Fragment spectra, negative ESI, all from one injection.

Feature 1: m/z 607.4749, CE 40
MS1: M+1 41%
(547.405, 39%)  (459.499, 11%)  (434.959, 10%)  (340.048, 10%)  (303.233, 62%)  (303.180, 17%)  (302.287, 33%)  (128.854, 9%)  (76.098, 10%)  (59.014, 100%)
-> Ion formula probably C40H63O4-. It comes off at 874 s.
Peak formulas, by exact mass: 59.014 C2H3O2- | 303.233 C20H31O2-

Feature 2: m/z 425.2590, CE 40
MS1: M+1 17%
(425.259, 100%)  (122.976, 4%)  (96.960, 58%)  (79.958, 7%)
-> [M-H]- of C20H42O7S; a weak lead is 2-[2-(2-tetradecoxyethoxy)ethoxy]ethyl hydrogen sulfate, CCCCCCCCCCCCCCOCCOCCOCCOS(=O)(=O)O or something close to it. It comes off at 874 s.
Chance of each structure for C20H42O7S [M-H]-: 2-[2-(2-tetradecoxyethoxy)ethoxy]ethyl hydrogen sulfate, CCCCCCCCCCCCCCOCCOCCOCCOS(=O)(=O)O: 0.51 | other: 0.49
Peak formulas, by exact mass: 96.960 HO4S- | 122.976 C2H3O4S- | 425.259 C20H41O7S- precursor

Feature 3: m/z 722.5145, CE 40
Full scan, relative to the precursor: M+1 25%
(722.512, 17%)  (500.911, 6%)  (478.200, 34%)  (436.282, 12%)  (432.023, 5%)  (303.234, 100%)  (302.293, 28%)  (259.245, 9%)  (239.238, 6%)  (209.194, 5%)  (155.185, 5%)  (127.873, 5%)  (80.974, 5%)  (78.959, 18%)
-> Likely formula C41H74NO7P ([M-H]-, ion C41H73NO7P-). It comes off at 878 s.
Peak formulas, by exact mass: 78.959 O3P- | 80.974 H2O3P- | 239.238 C16H31O- | 259.245 C19H31- | 303.234 C20H31O2- | 722.512 C41H73NO7P- precursor

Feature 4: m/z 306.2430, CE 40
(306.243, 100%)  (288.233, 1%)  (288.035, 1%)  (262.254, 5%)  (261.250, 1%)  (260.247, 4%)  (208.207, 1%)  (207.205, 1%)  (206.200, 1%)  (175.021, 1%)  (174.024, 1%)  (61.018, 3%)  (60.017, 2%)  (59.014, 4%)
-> Losses from the precursor: H2O to 288.233. No formula scored well. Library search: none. It comes off at 876 s.

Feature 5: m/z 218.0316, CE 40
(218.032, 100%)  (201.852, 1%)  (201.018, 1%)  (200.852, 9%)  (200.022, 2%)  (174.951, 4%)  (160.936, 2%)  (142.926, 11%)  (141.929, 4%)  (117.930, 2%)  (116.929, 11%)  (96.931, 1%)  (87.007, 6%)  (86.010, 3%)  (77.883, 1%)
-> Likely inorganic or metal-containing ion. It comes off at 874 s.

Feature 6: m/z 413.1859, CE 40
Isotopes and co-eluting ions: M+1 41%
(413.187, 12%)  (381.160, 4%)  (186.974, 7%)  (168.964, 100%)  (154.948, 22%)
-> Formula candidates: C17H33O9S- (53% of fragment height). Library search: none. It comes off at 877 s.

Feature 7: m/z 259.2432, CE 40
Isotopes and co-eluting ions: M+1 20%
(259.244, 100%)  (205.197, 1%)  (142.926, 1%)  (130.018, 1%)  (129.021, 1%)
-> The ion is C19H31-. Possibly formed in the source. It comes off at 874 s.

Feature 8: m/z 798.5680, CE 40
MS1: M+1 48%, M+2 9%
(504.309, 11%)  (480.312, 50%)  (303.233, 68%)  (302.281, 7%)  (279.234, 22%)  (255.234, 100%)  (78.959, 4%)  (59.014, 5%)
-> Ion formula probably C44H81NO9P-. This ion alone may not settle the call. It comes off at 878 s.
Peak formulas, by exact mass: 59.014 C2H3O2- | 78.959 O3P- | 255.234 C16H31O2- | 279.234 C18H31O2- | 303.233 C20H31O2- | 480.312 C23H47NO7P-

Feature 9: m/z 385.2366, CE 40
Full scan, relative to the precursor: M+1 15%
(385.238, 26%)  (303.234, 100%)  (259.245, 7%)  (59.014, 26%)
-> No formula scored well. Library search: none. It comes off at 873 s.

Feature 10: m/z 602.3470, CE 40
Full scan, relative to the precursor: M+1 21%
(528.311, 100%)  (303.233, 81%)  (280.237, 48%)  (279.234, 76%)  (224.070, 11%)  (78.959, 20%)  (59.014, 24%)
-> Probably LPC 20:4, C28H50NO7P, as [M+CH3COO]-. A better scan would help confirm this. It comes off at 876 s.
Peak formulas, by exact mass: 59.014 C2H3O2- | 78.959 O3P- | 224.070 C7H15NO5P- | 279.234 C18H31O2- | 303.233 C20H31O2- | 528.311 C27H47NO7P- (loss of C3H6O2)

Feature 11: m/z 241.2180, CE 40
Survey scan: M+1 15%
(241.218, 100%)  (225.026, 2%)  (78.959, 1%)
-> Ion formula probably C15H29O2-. A better scan would help confirm this. It comes off at 876 s.

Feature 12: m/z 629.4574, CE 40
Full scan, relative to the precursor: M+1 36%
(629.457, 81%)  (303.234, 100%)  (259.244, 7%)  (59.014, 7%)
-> Ion formula probably C40H62NaO4-. This ion alone may not settle the call. It comes off at 874 s.
Peak formulas, by exact mass: 59.014 C2H3O2- | 259.244 C19H31- | 303.234 C20H31O2- | 629.457 C40H62NaO4- precursor

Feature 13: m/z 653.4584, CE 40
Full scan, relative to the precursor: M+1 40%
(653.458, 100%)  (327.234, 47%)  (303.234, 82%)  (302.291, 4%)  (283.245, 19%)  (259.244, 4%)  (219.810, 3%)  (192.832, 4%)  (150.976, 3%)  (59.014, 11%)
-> Ion formula probably C42H62NaO4-. This ion alone may not settle the call. It comes off at 874 s.
Peak formulas, by exact mass: 59.014 C2H3O2- | 259.244 C19H31- | 283.245 C21H31- | 303.234 C20H31O2- | 327.234 C22H31O2- | 653.458 C42H62NaO4- precursor

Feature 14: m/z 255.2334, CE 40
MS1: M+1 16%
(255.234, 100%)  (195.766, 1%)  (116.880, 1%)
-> The ion is C16H31O2-. Possibly formed in the source. It comes off at 879 s.

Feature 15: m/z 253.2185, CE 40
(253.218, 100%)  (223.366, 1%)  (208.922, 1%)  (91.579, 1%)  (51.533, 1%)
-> The ion is C16H29O2-. A better scan would help confirm this. It comes off at 875 s.

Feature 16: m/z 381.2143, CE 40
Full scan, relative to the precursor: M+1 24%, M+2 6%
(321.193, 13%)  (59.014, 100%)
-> Ion formula probably C17H33O9-. A better scan would help confirm this. It comes off at 876 s.
Peak formulas, by exact mass: 59.014 C2H3O2- | 321.193 C15H29O7- (loss of C2H4O2)

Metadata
Sample origin: Mus musculus
Acquired on: Thermo Q Exactive HF hybrid Orbitrap
Material: anterior cingulate cortex
Genotype: Shank3b knockout
Sample metadata: sample source: Anterior Cingulate Cortex; chromatography: Reversed phase; Thermo Hypersil GOLD aQ (100 x 2.1mm,1.9um); treatment: KO
Dataset: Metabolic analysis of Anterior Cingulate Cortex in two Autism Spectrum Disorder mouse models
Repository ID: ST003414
